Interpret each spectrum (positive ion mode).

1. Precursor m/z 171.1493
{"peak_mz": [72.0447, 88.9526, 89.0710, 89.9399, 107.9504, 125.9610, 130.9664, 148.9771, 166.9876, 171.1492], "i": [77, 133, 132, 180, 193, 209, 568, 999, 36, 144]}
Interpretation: Ion formula probably C9H19N2O+. Some main peaks are unassigned, so the spectrum may be mixed. RT = 756 s

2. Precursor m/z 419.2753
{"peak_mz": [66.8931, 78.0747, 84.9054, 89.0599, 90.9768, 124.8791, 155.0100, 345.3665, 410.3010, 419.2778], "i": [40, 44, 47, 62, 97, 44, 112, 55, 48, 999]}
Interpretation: Ion formula probably C23H40NaO5+. Another ion of the same compound would help confirm this. RT = 782 s

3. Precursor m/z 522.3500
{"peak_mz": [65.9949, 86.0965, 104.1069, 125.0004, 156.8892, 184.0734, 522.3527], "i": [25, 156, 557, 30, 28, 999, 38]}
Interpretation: No annotation. RT = 745 s

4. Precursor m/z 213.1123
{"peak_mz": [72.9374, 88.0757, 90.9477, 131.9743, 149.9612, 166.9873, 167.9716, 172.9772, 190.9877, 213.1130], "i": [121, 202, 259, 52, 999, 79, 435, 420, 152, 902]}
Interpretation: Reads as inorganic or metal-containing ion. (p = 0.80). RT = 781 s

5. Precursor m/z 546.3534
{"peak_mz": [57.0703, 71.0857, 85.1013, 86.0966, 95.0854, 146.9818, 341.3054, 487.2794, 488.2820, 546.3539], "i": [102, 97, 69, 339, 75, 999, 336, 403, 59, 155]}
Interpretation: C26H54NNaO7P+; most likely C26H54NO7P as [M+Na]+. No structure assigned. Likely class: Glycerophospholipids. (p = 1.00). RT = 752 s.
Annotated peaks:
- 546.3539 precursor
- 487.2794 C23H45NaO7P+
- 341.3054 C21H41O3+
- 146.9818 C2H5NaO4P+
- 95.0854 C7H11+
- 86.0966 C5H12N+
- 85.1013 C6H13+
- 71.0857 C5H11+
- 57.0703 C4H9+

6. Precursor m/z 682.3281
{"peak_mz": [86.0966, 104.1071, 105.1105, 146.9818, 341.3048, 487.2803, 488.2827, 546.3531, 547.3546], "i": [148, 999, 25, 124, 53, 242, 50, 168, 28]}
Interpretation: Unknown. RT = 769 s

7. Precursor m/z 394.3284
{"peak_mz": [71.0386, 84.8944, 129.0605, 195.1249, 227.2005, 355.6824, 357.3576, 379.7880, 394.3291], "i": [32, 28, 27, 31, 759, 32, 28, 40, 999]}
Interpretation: Ion formula probably C22H45NNaO3+. Another ion of the same compound would help confirm this. (p = 0.90). RT = 756 s.
Annotated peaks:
- 394.3291 precursor
- 227.2005 C14H27O2+

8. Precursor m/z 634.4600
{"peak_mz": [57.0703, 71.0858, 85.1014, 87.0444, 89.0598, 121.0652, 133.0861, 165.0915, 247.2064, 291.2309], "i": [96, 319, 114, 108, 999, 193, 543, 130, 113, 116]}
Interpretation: No confident match or formula. RT = 774 s

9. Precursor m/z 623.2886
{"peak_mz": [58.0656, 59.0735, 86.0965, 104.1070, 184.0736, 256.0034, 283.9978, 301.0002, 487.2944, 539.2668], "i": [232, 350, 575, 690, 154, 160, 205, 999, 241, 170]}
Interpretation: Unassigned. RT = 767 s

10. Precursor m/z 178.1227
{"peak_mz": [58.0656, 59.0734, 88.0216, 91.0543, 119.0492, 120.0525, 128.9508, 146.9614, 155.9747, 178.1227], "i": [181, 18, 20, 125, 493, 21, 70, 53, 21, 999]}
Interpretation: Likely trimethyl(phenacyl)azanium, C[N+](C)(C)CC(=O)c1ccccc1 (C11H16NO, [M]+). This scan alone may not settle the call. (p = 0.72). RT = 760 s.
Annotated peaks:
- 178.1227 precursor
- 119.0492 C8H7O+ (piece *CC(=O)c1ccccc1)
- 91.0543 C7H7+
- 58.0656 C3H8N+ dimethyliminium
Possible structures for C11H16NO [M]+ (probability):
- 0.72 trimethyl(phenacyl)azanium, C[N+](C)(C)CC(=O)c1ccccc1
- 0.28 other

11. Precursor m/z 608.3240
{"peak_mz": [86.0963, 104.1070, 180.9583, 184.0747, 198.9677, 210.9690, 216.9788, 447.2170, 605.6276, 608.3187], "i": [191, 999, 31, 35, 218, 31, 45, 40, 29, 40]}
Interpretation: No confident match or formula. RT = 753 s

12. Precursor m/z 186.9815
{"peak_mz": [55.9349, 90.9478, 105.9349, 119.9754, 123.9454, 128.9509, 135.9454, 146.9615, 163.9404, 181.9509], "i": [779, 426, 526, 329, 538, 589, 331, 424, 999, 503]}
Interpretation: Reads as inorganic or metal-containing ion. (p = 0.80). RT = 791 s

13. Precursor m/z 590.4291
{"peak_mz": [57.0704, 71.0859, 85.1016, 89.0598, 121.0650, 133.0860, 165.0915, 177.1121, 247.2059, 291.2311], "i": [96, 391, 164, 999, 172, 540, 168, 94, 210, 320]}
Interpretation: [M+NH4]+ of C31H56O9; a weak lead is CCCCCCCCCc1ccc(OCCOCCOCCOCCOCCOCCOCCOCCO)cc1 or something close to it. Likely class: Phenol ethers. (p = 0.53). RT = 775 s.
Annotated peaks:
- 291.2311 C19H31O2+
- 247.2059 C17H27O+
- 165.0915 C10H13O2+
- 121.0650 C8H9O+
- 85.1016 C6H13+
- 71.0859 C5H11+
- 57.0704 C4H9+
Possible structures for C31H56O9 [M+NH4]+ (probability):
- 0.42 CCCCCCCCCc1ccc(OCCOCCOCCOCCOCCOCCOCCOCCO)cc1
- 0.07 CCCCCCC(C)(C)c1ccc(OCCOCCOCCOCCOCCOCCOCCOCCO)cc1
- 0.03 CCC(C)CCC(CC)c1ccc(OCCOCCOCCOCCOCCOCCOCCOCCO)cc1
- 0.48 other

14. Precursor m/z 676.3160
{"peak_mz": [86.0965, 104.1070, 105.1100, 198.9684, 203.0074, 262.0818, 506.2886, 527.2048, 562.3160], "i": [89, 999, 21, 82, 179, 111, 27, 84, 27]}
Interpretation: Unassigned. RT = 768 s

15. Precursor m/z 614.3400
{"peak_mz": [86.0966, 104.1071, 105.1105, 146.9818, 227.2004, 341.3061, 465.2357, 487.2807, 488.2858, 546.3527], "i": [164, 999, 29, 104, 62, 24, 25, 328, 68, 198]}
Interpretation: No confident match or formula. RT = 771 s

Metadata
Mass spectrometer: Q-Exactive plus
Method: MS1 resolution 17K, TOP8
Dose: 0.25 relative concentration
Run type: standard
Material: NIST standard mixture
Data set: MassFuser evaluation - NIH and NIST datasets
